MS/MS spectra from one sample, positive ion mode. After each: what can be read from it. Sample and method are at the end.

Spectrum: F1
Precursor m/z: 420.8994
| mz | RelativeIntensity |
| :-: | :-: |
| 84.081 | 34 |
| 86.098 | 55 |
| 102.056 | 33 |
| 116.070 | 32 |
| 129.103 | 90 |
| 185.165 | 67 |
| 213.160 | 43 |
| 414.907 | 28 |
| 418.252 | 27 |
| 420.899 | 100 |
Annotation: Fragments with one fitting formula: 116.070 C5H10NO2+, 102.056 C4H8NO2+, 86.098 C5H12N+, 84.081 C5H10N+. Commonly read as 86.098 (leucine or isoleucine immonium), 84.081 (lysine or pipecolate immonium), though other structures fit. Formula: undetermined. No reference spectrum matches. Elutes at 3.3 min.

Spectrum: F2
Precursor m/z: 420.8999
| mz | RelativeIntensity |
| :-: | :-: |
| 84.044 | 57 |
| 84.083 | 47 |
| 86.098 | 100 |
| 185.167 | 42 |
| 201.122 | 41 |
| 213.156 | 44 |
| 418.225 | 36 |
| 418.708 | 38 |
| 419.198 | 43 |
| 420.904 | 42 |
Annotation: Fragments with one fitting formula: 86.098 C5H12N+. Commonly read as 86.098 (leucine or isoleucine immonium), though other structures fit. Formula: undetermined. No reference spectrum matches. Elutes at 3.3 min.

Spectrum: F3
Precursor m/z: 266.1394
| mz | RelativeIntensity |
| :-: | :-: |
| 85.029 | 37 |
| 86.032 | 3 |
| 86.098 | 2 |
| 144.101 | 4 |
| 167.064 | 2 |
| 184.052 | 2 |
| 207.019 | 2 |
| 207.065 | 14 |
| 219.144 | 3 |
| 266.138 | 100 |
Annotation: Best ion formula, uncertain: C14H20NO4+. A better scan would help confirm this. Confidence 0.79. Elutes at 3.4 min.
Fragment ions: 85.029: C4H5O2+ | 86.098: C5H12N+ | 207.065: C11H11O4+ | 266.138: C14H20NO4+ precursor

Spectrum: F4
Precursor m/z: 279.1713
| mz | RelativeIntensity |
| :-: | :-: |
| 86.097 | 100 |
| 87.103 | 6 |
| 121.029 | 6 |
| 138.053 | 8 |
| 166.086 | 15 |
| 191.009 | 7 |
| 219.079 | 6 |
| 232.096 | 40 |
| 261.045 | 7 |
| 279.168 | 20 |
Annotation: Ion C15H23N2O3+, likely [M+H]+ of C15H22N2O3; structure open. Confidence 0.84. Elutes at 3.7 min.
Fragment ions: 86.097: C5H12N+ | 121.029: C7H5O2+ | 166.086: C9H12NO2+

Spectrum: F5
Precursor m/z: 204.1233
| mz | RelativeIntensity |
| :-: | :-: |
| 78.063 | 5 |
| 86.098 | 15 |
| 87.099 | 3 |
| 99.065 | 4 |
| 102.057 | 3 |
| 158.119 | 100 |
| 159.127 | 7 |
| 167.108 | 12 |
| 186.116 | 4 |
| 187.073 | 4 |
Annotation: Ion formula C9H18NO4+; adduct and structure open. A better scan would help confirm this. Confidence 0.90. Elutes at 3.7 min.
Fragment ions: 86.098: C5H12N+ | 158.119: C8H16NO2+

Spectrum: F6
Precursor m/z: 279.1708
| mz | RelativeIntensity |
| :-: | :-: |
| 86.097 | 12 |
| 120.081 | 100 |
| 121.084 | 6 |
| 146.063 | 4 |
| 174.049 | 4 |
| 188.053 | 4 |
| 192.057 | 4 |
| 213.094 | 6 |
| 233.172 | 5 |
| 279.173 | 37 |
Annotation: [M+H]+ of C15H22N2O3; a weak lead is H-Leu-Phe-OH, CC(C)CC(N)C(=O)NC(Cc1ccccc1)C(=O)O or something close to it. A better scan would help confirm this. Confidence 0.54. Elutes at 3.7 min.
Fragment ions: 86.097: C5H12N+ | 120.081: C8H10N+ | 279.173: C15H23N2O3+ precursor
Chance of each structure for C15H22N2O3 [M+H]+: H-Leu-Phe-OH, CC(C)CC(N)C(=O)NC(Cc1ccccc1)C(=O)O: 0.18 | 2-(2-aminohexanoylamino)-3-phenylpropanoic acid, CCCCC(N)C(=O)NC(Cc1ccccc1)C(=O)O: 0.05 | H-Ile-Phe, CCC(C)C(N)C(=O)NC(Cc1ccccc1)C(=O)O: 0.04 | none of these: 0.73

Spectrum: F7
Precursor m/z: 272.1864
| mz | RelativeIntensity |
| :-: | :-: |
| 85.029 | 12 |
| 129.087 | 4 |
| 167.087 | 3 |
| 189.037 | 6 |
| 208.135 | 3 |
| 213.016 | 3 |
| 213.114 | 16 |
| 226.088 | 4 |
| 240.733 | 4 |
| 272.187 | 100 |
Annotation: Mass differences fit C3H9N to 213.114. Fragments with one fitting formula: 85.029 C4H5O2+. Formula: undetermined. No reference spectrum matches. Elutes at 3.8 min.

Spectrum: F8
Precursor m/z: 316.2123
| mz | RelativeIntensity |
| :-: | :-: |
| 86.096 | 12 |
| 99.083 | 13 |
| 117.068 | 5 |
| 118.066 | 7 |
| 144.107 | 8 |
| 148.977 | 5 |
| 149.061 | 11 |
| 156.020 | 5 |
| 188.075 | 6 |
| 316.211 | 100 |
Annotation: Best ion formula, uncertain: C16H30NO5+. A better scan would help confirm this. Elutes at 3.9 min.

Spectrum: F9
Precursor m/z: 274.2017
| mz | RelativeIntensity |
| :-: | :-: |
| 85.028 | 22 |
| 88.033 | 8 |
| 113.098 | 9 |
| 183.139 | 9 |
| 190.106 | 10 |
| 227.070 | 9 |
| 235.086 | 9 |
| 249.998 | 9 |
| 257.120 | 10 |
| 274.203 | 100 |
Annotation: Best ion formula, uncertain: C14H28NO4+. A better scan would help confirm this. Elutes at 4.4 min.

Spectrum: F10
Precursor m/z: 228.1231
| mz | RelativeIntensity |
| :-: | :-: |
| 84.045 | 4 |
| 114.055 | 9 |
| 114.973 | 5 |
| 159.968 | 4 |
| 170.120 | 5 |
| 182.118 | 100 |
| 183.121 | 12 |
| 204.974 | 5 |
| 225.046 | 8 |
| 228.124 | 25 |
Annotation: Ion C11H18NO4+, likely [M+H]+ of C11H17NO4; structure open. A better scan would help confirm this. Confidence 0.72. Elutes at 4.4 min.
Fragment ions: 84.045: C4H6NO+ | 114.055: C5H8NO2+ | 170.120: C9H16NO2+ | 182.118: C10H16NO2+ | 228.124: C11H18NO4+ precursor

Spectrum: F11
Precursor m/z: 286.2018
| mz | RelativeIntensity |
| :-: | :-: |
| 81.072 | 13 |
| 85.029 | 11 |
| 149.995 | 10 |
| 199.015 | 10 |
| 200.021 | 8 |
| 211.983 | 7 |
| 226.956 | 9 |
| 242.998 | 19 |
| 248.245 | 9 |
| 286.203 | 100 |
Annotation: Best ion formula, uncertain: C15H28NO4+. A better scan would help confirm this. Elutes at 4.6 min.

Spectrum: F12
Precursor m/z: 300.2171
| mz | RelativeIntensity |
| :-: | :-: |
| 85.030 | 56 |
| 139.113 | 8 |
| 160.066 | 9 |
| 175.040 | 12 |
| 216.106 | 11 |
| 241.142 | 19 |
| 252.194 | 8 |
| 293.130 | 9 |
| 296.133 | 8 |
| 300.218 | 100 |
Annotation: Ion C16H30NO4+, likely [M+H]+ of C16H29NO4; structure open. Elutes at 5.2 min.

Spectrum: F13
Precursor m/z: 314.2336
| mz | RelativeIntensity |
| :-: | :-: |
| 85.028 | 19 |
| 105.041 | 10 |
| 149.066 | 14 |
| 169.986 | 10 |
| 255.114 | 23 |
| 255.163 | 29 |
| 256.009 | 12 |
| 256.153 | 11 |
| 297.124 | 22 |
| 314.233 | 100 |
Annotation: Best ion formula, uncertain: C17H32NO4+. Elutes at 5.6 min.

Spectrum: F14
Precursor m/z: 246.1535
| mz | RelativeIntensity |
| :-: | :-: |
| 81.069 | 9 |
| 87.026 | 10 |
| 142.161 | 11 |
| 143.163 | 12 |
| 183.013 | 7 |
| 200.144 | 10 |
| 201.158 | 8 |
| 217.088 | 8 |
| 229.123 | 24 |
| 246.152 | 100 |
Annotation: Ion formula C12H24NO2S+; adduct and structure open. A better scan would help confirm this. Elutes at 5.8 min.

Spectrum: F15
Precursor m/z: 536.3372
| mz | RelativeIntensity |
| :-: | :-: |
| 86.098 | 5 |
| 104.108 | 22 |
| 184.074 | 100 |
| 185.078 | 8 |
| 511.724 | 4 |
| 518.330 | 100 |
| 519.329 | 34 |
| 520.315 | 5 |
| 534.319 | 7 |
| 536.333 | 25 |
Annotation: Ion C26H51NO8P+, likely [M+H]+ of C26H50NO8P; structure open. Confidence 0.78. Elutes at 6.6 min.
Fragment ions: 104.108: C5H14NO+ | 184.074: C5H15NO4P+ | 518.330: C26H49NO7P+ | 536.333: C26H51NO8P+ precursor

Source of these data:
Species: Mus musculus
Instrument: Bruker impact HD (Q-TOF)
Material: placenta
Time: embryonic day 17.5
Study: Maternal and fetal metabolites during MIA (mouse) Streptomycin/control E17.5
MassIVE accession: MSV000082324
